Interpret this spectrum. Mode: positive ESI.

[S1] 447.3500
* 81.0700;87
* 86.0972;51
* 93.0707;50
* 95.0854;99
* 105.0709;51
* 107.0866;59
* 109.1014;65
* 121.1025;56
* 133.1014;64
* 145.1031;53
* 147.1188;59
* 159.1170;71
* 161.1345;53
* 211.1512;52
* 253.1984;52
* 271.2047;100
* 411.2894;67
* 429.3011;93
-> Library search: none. No confident formula. Fragments with one fitting formula: 159.1170 C12H15+, 133.1014 C10H13+, 109.1014 C8H13+, 107.0866 C8H11+, 105.0709 C8H9+, 95.0854 C7H11+, 93.0707 C7H9+, 86.0972 C5H12N+, 81.0700 C6H9+. Often a marker: 86.0972 (leucine or isoleucine immonium); isomers are possible. Retention time: 3.8 min.

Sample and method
Source: Mus musculus
Acquired on: Q Exactive
Method: RPLC positive mode Q Exactive
Medium: high-fat diet
Time: age 14 weeks
Treatment: air (control)
Material: feces
Genotype: Ldlr knockout
Health: healthy
Data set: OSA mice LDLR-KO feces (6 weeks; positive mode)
